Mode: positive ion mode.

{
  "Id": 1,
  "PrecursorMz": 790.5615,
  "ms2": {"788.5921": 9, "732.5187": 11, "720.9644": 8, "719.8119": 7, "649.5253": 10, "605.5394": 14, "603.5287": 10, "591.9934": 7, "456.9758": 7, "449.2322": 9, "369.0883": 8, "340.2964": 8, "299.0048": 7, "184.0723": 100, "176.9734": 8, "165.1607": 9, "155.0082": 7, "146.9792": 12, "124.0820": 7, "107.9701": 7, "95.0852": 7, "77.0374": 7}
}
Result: Low-mass fragments fit 95.0852 C7H11+. RT = 3.7 min

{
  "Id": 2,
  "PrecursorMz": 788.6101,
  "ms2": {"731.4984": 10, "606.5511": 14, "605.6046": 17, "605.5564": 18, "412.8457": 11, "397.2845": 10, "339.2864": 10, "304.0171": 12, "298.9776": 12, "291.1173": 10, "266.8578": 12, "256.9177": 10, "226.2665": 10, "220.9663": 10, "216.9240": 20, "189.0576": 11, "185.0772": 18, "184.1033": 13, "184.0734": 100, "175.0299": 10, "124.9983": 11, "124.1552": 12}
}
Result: Best ion formula, uncertain: C44H87NO8P+. A better scan would help confirm this. RT = 4.0 min

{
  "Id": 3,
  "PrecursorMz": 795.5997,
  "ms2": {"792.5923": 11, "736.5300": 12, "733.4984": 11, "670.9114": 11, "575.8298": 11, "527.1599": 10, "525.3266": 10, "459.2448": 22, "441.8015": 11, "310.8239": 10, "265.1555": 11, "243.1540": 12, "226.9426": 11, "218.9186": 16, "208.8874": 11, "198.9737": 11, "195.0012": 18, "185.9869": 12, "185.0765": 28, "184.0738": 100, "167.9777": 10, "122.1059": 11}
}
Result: Losses from the precursor: C3H9N to 736.5300. Best ion formula, uncertain: C45H84N2O7P+. RT = 3.7 min

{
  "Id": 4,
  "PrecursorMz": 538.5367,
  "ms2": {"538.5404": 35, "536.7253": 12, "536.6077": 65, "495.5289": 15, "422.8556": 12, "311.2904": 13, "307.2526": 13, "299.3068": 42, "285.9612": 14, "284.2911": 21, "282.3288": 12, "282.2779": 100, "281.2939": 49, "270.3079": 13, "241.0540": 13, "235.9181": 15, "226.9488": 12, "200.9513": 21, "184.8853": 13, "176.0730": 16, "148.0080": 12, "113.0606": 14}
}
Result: Losses from the precursor: HNCO to 495.5289. Low-mass fragments fit 113.0606 C6H9O2+. RT = 3.7 min

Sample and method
MS platform: maXis
Study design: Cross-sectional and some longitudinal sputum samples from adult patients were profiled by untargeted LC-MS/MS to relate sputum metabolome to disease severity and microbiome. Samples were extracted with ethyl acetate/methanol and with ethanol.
Run type: blank
Method: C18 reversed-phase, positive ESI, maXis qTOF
Study: Cross Sectional CF Sputum Samples
Accession: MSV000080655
